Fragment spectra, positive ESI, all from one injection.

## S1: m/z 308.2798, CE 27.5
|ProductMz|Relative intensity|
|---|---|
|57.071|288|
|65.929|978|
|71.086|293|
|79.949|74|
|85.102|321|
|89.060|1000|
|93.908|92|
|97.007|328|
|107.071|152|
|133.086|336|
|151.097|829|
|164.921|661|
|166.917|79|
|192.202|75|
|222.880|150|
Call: Peaks explained: 151.097 C6H15O4+, 85.102 C6H13+, 71.086 C5H11+, 57.071 C4H9+. C16H38NO4+; most likely C16H34O4 as [M+NH4]+. No structure assigned. Class: Organooxygen compounds. Retention time: 2.3 min.
Possible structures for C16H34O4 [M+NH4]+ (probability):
  2-[2-(2-decoxyethoxy)ethoxy]ethanol, CCCCCCCCCCOCCOCCOCCO 0.21
  2-[2-(2-decan-2-yloxyethoxy)ethoxy]ethanol, CCCCCCCCC(C)OCCOCCOCCO 0.16
  2-[2-[2-(3-methylnonoxy)ethoxy]ethoxy]ethanol, CCCCCCC(C)CCOCCOCCOCCO 0.03
  2-[2-(2-decan-3-yloxyethoxy)ethoxy]ethanol, CCCCCCCC(CC)OCCOCCOCCO 0.03
  something else 0.57

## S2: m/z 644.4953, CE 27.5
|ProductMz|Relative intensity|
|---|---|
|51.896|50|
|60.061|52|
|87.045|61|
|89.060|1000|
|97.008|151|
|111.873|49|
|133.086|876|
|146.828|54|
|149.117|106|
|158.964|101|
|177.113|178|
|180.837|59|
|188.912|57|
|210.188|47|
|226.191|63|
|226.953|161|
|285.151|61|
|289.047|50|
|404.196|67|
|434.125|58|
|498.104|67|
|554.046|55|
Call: Peaks explained: 133.086 C6H13O3+, 89.060 C4H9O2+. [M+NH4]+ of C32H66O11; a weak lead is CCCCCCCCCCCCOCCOCCOCCOCCOCCOCCOCCOCCOCCOCCO or something close to it. Class: Organooxygen compounds. Retention time: 2.3 min.
Possible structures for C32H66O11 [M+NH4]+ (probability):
  CCCCCCCCCCCCOCCOCCOCCOCCOCCOCCOCCOCCOCCOCCO 0.44
  something else 0.56

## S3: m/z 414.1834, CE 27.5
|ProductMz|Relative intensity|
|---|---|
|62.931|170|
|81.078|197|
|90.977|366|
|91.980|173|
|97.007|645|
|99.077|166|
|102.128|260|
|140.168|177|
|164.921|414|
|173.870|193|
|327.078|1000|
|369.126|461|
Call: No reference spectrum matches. No formula scored well. Precursor loses C2H7N to 369.126. Fragments with one fitting formula: 102.128 C6H16N+. Retention time: 2.3 min.

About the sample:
Organism or sample type: Homo sapiens
Mass spectrometer: Thermo Q Exactive Orbitrap
Preparation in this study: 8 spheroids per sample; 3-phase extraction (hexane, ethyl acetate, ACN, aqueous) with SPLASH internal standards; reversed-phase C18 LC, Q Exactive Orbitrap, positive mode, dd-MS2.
Extract: ACN phase
Treatment: adipogenic differentiation cocktail
Material: Adipocyte spheroids
Time: day 19
Strain: TERT-hWA
Method: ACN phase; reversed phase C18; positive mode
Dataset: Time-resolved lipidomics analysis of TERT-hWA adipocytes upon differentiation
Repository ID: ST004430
